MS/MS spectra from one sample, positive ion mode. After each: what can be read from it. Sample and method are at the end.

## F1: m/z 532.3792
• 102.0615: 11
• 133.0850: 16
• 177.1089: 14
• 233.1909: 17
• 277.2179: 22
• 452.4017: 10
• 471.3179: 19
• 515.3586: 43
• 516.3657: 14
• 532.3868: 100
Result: Best ion formula, uncertain: C28H54NO8+. The call may need more than this one scan. Eluted at 6.2 min.
Fragment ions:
- 233.1909 C16H25O+
- 277.2179 C18H29O2+
- 515.3586 C28H51O8+
- 532.3868 precursor

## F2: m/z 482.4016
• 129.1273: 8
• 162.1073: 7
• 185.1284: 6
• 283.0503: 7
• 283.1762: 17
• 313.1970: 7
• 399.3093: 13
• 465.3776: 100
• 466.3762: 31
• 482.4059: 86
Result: Best ion formula, uncertain: C25H56NO7+. A better scan would help confirm this. Eluted at 6.7 min.
Fragment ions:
- 129.1273 C8H17O+
- 283.1762 C12H27O7+
- 465.3776 C25H53O7+
- 466.3762 C24H52NO7+
- 482.4059 precursor

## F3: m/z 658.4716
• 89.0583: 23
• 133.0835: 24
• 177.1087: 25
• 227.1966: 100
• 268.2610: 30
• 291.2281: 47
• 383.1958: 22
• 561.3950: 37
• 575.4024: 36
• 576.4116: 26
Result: Ion formula C32H68NO12+; adduct and structure open. A better scan would help confirm this. Eluted at 6.3 min.
Fragment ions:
- 89.0583 C4H9O2+
- 268.2610 C17H34NO+
- 291.2281 C19H31O2+
- 561.3950 C30H57O9+
- 576.4116 C30H58NO9+

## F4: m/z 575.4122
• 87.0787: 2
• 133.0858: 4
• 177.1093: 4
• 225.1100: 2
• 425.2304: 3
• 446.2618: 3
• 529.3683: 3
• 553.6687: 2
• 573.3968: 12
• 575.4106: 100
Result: Neutral losses: C2H6O to 529.3683. Formula: undetermined. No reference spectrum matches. Eluted at 6.6 min.

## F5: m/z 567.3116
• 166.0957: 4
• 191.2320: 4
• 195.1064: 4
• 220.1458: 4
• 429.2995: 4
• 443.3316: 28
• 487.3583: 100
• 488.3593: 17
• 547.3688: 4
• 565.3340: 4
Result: Tentatively CCCCCCCCCCCCCOCCOCCOCCOCCOCCOCCOS(=O)(=O)O or a related isomer (C25H52O10S, [M+Na]+). Eluted at 6.2 min.
Fragment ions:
- 443.3316 C23H48NaO6+
- 487.3583 C25H52NaO7+
Chance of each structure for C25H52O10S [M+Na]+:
- CCCCCCCCCCCCCOCCOCCOCCOCCOCCOCCOS(=O)(=O)O: 0.67
- other: 0.33

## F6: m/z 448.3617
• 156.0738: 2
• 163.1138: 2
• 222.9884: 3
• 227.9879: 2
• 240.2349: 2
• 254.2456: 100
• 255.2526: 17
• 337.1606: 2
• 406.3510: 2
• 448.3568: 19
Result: Formula candidates: C24H50NO6+, score 0.47. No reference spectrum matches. Eluted at 6.1 min.

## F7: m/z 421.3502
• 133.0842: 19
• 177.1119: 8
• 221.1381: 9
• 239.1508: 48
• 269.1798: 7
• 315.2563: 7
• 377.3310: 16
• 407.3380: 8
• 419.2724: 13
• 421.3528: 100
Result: Ion C23H49O6+, likely [M+H]+ of C23H48O6; structure open. A better scan would help confirm this. Eluted at 6.7 min.
Fragment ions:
- 239.1508 C10H23O6+
- 407.3380 C22H47O6+
- 421.3528 precursor
Chance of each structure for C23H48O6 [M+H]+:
- 2-[2-[2-[2-(2-tridecoxyethoxy)ethoxy]ethoxy]ethoxy]ethanol, CCCCCCCCCCCCCOCCOCCOCCOCCOCCO: 0.23
- CCCCCCCCOCCOCCOCCOCCOCCOCCCCC: 0.05
- CCCCCCCOCCOCCOCCOCCOCCOCCCCCC: 0.05
- CCCCCCCC(CCCCC)OCCOCCOCCOCCOCCO: 0.04
- CCCCCCCCC(CCCC)OCCOCCOCCOCCOCCO: 0.03
- other: 0.60

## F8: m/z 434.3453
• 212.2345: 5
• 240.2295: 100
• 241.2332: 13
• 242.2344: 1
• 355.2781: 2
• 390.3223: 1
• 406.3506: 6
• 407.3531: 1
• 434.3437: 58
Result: Ion C23H48NO6+, likely [M+H]+ of C23H47NO6; structure open. Eluted at 6.0 min.
Fragment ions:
- 212.2345 C14H30N+
- 240.2295 C15H30NO+
- 406.3506 C22H48NO5+
- 434.3437 precursor
Chance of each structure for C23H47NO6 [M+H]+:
- CCCCCCCCCCCCN(C=O)CCOCCOCCOCCOCCO (in silico): 0.23
- other: 0.77

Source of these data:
Organism: Homo sapiens
Acquired on: maXis
Preparation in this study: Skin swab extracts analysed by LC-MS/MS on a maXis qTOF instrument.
This injection: material: skin swab extract
Project: skin swabs
